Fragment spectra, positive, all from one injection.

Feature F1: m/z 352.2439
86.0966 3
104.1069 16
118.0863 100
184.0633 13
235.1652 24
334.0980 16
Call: Small ions: 118.0863 C5H12NO2+, 104.1069 C5H14NO+. Often a marker: 104.1069 (choline); isomers are possible. Eluted at 69 s.

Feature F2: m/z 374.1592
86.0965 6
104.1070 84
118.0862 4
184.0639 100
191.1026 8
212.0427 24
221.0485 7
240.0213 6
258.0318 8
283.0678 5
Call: Small ions: 104.1070 C5H14NO+, 86.0965 C5H12N+. Often a marker: 104.1070 (choline); isomers are possible. Eluted at 72 s.

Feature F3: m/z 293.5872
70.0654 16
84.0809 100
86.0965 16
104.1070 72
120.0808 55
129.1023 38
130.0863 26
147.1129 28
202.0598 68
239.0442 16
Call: Small ions: 86.0965 C5H12N+, 84.0809 C5H10N+, 70.0654 C4H8N+. Often a marker: 86.0965 (leucine or isoleucine immonium), 84.0809 (lysine or pipecolate immonium), 70.0654 (proline immonium); isomers are possible. Eluted at 72 s.

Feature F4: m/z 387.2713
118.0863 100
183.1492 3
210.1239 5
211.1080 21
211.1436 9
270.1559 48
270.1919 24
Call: Best ion formula, uncertain: C17H35N6O4+. Eluted at 78 s.
Annotated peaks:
118.0863 C5H12NO2+
210.1239 C10H16N3O2+ loss of C7H19N3O2
211.1080 C10H15N2O3+ loss of C7H20N4O
211.1436 C11H19N2O2+ loss of C6H16N4O2
270.1559 C11H20N5O3+ loss of C6H15NO
270.1919 C12H24N5O2+ loss of C5H11NO2

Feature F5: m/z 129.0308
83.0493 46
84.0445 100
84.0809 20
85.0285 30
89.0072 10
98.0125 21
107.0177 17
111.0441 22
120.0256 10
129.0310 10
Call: Small ions: 85.0285 C4H5O2+. Eluted at 81 s.

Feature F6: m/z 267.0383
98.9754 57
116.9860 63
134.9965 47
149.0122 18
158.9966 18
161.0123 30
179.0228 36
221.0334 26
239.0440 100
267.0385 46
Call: Likely metal adduct ion. Eluted at 83 s.

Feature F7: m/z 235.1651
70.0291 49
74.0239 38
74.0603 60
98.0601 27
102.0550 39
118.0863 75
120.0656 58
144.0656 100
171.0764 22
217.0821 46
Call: Best ion formula, uncertain: C10H23N2O4+. Eluted at 96 s.
Annotated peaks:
70.0291 C3H4NO+ loss of C7H19NO3
74.0239 C2H4NO2+ loss of C8H19NO2
74.0603 C3H8NO+ loss of C7H15NO3
98.0601 C5H8NO+ loss of C5H15NO3
102.0550 C4H8NO2+ loss of C6H15NO2
118.0863 C5H12NO2+ loss of C5H11NO2
120.0656 C4H10NO3+ loss of C6H13NO

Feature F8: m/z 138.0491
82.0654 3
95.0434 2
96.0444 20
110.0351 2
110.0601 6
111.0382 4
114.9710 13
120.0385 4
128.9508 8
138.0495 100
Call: Best ion formula, uncertain: C5H5N4O+. The selected precursor is its M+1 isotope peak. Eluted at 185 s.

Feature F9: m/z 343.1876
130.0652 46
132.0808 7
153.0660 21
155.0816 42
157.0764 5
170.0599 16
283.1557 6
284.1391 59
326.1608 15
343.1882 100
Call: [M+H]+ of C17H22N6O2; a weak lead is NC(N)=NCCCC1NC(=O)C(Cc2c[nH]c3ccccc23)NC1=O or something close to it. Eluted at 234 s.
Annotated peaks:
130.0652 C9H8N+
132.0808 C9H10N+
153.0660 C7H9N2O2+ loss of C10H14N4
155.0816 C7H11N2O2+ loss of C10H12N4
157.0764 C10H9N2+ loss of C7H14N4O2
170.0599 C11H8NO+ loss of C6H15N5O
283.1557 C16H19N4O+ loss of CH4N2O
284.1391 C16H18N3O2+ loss of CH5N3
326.1608 C17H20N5O2+ loss of NH3
343.1882 C17H23N6O2+ (precursor)
Ranked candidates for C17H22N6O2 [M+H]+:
0.34 NC(N)=NCCCC1NC(=O)C(Cc2c[nH]c3ccccc23)NC1=O
0.66 something else

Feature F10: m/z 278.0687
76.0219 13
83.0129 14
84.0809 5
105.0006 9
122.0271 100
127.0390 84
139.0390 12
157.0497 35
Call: Candidate ion formulas, none certain: C10H16NO6S+ 0.84. The first would be C10H15NO6S as [M+H]+. Assuming C10H16NO6S+: fragments: 157.0497 C7H9O4+, 139.0390 C7H7O3+, 127.0390 C6H7O3+, 122.0271 C3H8NO2S+, 105.0006 C3H5O2S+, 84.0809 C5H10N+, 83.0129 C4H3O2+, 76.0219 C2H6NS+. Eluted at 243 s.

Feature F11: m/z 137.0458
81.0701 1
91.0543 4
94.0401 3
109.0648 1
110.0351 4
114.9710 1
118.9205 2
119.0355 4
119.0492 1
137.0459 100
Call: [M+H]+ of C5H4N4O; probably Hypoxanthine, Oc1ncnc2nc[nH]c12 or a near isomer. Eluted at 258 s.

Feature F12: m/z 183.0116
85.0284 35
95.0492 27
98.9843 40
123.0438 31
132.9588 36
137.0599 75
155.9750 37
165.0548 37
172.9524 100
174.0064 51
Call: Small ions: 95.0492 C6H7O+, 85.0284 C4H5O2+. Eluted at 277 s.

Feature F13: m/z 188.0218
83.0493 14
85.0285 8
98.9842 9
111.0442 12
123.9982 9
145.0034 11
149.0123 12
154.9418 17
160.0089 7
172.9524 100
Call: Small ions: 111.0442 C6H7O2+, 85.0285 C4H5O2+, 83.0493 C5H7O+. Eluted at 279 s.

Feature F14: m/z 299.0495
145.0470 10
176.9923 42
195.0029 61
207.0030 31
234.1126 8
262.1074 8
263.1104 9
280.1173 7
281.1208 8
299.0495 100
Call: No annotation. Eluted at 297 s.

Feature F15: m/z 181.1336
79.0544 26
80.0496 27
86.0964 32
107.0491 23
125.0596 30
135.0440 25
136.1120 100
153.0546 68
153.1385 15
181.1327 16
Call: Best ion formula, uncertain: C10H17N2O+. Eluted at 460 s.
Annotated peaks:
79.0544 C6H7+ loss of C4H10N2O
80.0496 C5H6N+ loss of C5H11NO
86.0964 C5H12N+ loss of C5H5NO
107.0491 C7H7O+ loss of C3H10N2
136.1120 C9H14N+ loss of CH3NO
153.1385 C9H17N2+ loss of CO
181.1327 C10H17N2O+ (precursor)

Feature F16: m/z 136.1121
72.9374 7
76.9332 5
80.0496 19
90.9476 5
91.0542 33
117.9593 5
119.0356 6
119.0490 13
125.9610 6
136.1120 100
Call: Best ion formula, uncertain: C9H14N+. Possibly formed in the source. Eluted at 461 s.
Annotated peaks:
80.0496 C5H6N+ loss of C4H8
91.0542 C7H7+ loss of C2H7N
136.1120 C9H14N+ (precursor)

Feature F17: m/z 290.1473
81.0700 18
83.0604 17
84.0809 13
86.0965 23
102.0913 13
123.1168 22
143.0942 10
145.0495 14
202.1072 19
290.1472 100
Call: Small ions: 123.1168 C9H15+, 102.0913 C5H12NO+, 86.0965 C5H12N+, 84.0809 C5H10N+, 83.0604 C4H7N2+, 81.0700 C6H9+. Often a marker: 86.0965 (leucine or isoleucine immonium), 84.0809 (lysine or pipecolate immonium); isomers are possible. Eluted at 472 s.

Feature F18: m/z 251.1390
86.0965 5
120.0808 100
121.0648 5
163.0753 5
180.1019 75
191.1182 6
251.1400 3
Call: [M+H]+ of C13H18N2O3; a weak lead is COC(=O)C(Cc1ccccc1)NC(=O)C(C)N or something close to it. Eluted at 476 s.
Annotated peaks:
86.0965 C5H12N+ loss of C8H7NO3
120.0808 C8H10N+ loss of C5H9NO3
121.0648 C8H9O+ loss of C5H10N2O2
163.0753 C10H11O2+ loss of C3H8N2O
180.1019 C10H14NO2+ loss of C3H5NO
191.1182 C11H15N2O+ loss of C2H4O2
251.1400 C13H19N2O3+ (precursor)
Ranked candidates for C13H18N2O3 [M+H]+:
0.63 COC(=O)C(Cc1ccccc1)NC(=O)C(C)N
0.37 something else

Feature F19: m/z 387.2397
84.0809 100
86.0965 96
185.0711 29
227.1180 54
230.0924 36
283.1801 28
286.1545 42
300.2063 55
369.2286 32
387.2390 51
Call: Precursor loses H2O to 369.2286. Candidate ion formulas, none certain: C21H31N4O3+ 0.61. The first would be C21H30N4O3 as [M+H]+. Assuming C21H31N4O3+: fragment formulas: 369.2286 C21H29N4O2+, 300.2063 C18H26N3O+, 286.1545 C16H20N3O2+, 283.1801 C18H23N2O+, 230.0924 C12H12N3O2+, 227.1180 C14H15N2O+, 185.0711 C11H9N2O+, 86.0965 C5H12N+, 84.0809 C5H10N+. Eluted at 477 s.

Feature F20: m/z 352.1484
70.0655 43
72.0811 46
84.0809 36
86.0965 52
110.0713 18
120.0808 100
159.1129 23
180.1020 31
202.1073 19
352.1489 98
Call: Small ions: 159.1129 C7H15N2O2+, 120.0808 C8H10N+, 110.0713 C5H8N3+, 86.0965 C5H12N+, 84.0809 C5H10N+, 72.0811 C4H10N+, 70.0655 C4H8N+. Often a marker: 120.0808 (phenylalanine immonium), 110.0713 (histidine immonium), 86.0965 (leucine or isoleucine immonium); isomers are possible. Eluted at 480 s.

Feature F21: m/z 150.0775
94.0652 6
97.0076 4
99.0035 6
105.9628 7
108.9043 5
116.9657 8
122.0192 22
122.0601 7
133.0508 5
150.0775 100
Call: Ion C6H8N5+, likely [M+H]+ of C6H7N5; structure open. Eluted at 483 s.

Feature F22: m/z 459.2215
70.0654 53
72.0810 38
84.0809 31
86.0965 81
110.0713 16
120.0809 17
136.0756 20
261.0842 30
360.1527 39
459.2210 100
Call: Ion C21H32N4NaO6+, likely [M+Na]+ of C21H32N4O6; structure open. Another ion of the same compound would help confirm this. Eluted at 488 s.
Annotated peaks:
70.0654 C4H8N+
72.0810 C4H10N+
84.0809 C5H10N+
86.0965 C5H12N+
110.0713 C5H8N3+
120.0809 C8H10N+
136.0756 C8H10NO+
261.0842 C11H14N2NaO4+ loss of C10H18N2O2
360.1527 C16H23N3NaO5+ loss of C5H9NO
459.2210 C21H32N4NaO6+ (precursor)

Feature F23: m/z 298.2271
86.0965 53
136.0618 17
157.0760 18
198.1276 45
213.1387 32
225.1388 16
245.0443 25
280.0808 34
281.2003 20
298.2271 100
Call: Ion C19H28N3+, likely [M+H]+ of C19H27N3; structure open. Eluted at 494 s.
Annotated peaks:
86.0965 C5H12N+
157.0760 C10H9N2+ loss of C9H19N
198.1276 C14H16N+ loss of C5H12N2
213.1387 C14H17N2+ loss of C5H11N
225.1388 C15H17N2+ loss of C4H11N
281.2003 C19H25N2+ loss of NH3
298.2271 C19H28N3+ (precursor)
Ranked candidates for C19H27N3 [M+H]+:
0.14 NCCCCCNc1c2c(nc3ccccc13)CCCCC2 (in silico)
0.86 something else

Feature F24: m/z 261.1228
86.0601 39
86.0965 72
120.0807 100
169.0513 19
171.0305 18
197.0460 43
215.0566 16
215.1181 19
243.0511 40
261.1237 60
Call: Ion C14H17N2O3+, likely [M+H]+ of C14H16N2O3; structure open. Eluted at 498 s.
Annotated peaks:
86.0601 C4H8NO+ loss of C10H9NO2
86.0965 C5H12N+ loss of C9H5NO3
120.0807 C8H10N+ loss of C6H7NO3
169.0513 C11H7NO+•
215.1181 C13H15N2O+ loss of CH2O2
261.1237 C14H17N2O3+ (precursor)

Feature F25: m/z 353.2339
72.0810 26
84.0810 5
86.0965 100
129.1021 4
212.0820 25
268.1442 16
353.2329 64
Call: Small ions: 86.0965 C5H12N+, 84.0810 C5H10N+, 72.0810 C4H10N+. Often a marker: 86.0965 (leucine or isoleucine immonium); isomers are possible. Candidate ion formulas, none certain: C21H29N4O+ 0.37. Eluted at 502 s.

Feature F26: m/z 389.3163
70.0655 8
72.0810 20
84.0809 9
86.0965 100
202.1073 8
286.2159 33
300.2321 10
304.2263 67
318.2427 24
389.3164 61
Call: Ion C24H41N2O2+, likely [M+H]+ of C24H40N2O2; structure open. Eluted at 505 s.
Annotated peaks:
70.0655 C4H8N+
72.0810 C4H10N+
84.0809 C5H10N+
86.0965 C5H12N+
286.2159 C19H28NO+ loss of C5H13NO
300.2321 C20H30NO+ loss of C4H11NO
304.2263 C19H30NO2+ loss of C5H11N
318.2427 C20H32NO2+ loss of C4H9N
389.3164 C24H41N2O2+ (precursor)

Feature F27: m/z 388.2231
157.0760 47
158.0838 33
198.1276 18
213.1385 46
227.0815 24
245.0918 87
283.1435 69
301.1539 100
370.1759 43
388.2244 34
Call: Candidate ion formulas, none certain: C21H30N3O4+ 0.56. The first would be C21H29N3O4 as [M+H]+. Assuming C21H30N3O4+: assigned ions: 301.1539 C17H21N2O3+, 283.1435 C17H19N2O2+, 245.0918 C13H13N2O3+, 227.0815 C13H11N2O2+, 213.1385 C14H17N2+, 198.1276 C14H16N+, 157.0760 C10H9N2+. Eluted at 512 s.

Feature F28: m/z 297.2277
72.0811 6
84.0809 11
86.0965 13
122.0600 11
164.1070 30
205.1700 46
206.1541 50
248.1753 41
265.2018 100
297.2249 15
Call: Precursor loses CH4O to 265.2018. Small ions: 164.1070 C10H14NO+, 122.0600 C7H8NO+, 86.0965 C5H12N+, 84.0809 C5H10N+, 72.0811 C4H10N+. Candidate ion formulas, none certain: C15H29N4O2+ 0.16. Eluted at 517 s.

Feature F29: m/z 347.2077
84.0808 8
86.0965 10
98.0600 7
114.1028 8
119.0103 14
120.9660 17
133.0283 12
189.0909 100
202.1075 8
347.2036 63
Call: Candidate ion formulas, none certain: C18H27N4O3+ 0.65. The first would be C18H26N4O3 as [M+H]+. Assuming C18H27N4O3+: peaks explained: 189.0909 C12H13O2+, 133.0283 C8H5O2+, 114.1028 C5H12N3+, 98.0600 C5H8NO+, 86.0965 C5H12N+, 84.0808 C5H10N+. Eluted at 519 s.

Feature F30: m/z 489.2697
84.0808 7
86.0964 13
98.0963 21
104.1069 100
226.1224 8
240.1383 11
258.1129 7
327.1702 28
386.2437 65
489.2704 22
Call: Small ions: 104.1069 C5H14NO+, 98.0963 C6H12N+, 86.0964 C5H12N+, 84.0808 C5H10N+. Often a marker: 104.1069 (choline); isomers are possible. Candidate ion formulas, none certain: C25H37N4O6+ 0.13. Eluted at 520 s.

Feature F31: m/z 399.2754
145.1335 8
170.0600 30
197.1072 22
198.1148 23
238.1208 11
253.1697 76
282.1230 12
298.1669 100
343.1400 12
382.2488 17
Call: Best ion formula, uncertain: C23H35N4O2+. Eluted at 524 s.
Annotated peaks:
145.1335 C7H17N2O+
170.0600 C11H8NO+
197.1072 C13H13N2+
198.1148 C13H14N2+•
238.1208 C14H14N4+•
253.1697 C17H21N2+ loss of C6H14N2O2
298.1669 C18H22N2O2+•
382.2488 C23H32N3O2+ loss of NH3

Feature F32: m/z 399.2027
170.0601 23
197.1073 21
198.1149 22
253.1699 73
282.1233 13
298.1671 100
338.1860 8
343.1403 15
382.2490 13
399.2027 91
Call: Precursor loses C4H8 to 343.1403. Candidate ion formulas, none certain: C21H27N4O4+ 0.42. Eluted at 524 s.

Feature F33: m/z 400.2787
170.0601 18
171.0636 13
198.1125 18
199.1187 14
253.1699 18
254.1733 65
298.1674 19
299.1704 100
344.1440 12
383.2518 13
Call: Precursor loses NH3 to 383.2518. Eluted at 525 s.

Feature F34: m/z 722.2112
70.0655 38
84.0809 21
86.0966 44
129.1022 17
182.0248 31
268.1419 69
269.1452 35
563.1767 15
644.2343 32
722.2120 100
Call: [M+Na]+ of C32H38N6O8S2; a weak lead is CC1(C)SC(C(NC(=O)C(N)c2ccccc2)C(=O)NC(C(=O)NC2C(=O)N3C2SC(C)(C)C3C(=O)O)c2ccccc2)NC1C(=O)O or something close to it. Class: Peptidomimetics. The selected precursor is its M+1 isotope peak. Eluted at 528 s.

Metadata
Organism: Ampelomyces
Instrument: Q Exactive
Study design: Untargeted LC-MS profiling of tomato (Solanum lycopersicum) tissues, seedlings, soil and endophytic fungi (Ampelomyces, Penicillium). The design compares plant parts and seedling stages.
Material: fungal Mycelia
Extract: methanol-water (1:1)
Method: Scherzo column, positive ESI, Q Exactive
Title: Tomato Endophyte Positive Mode
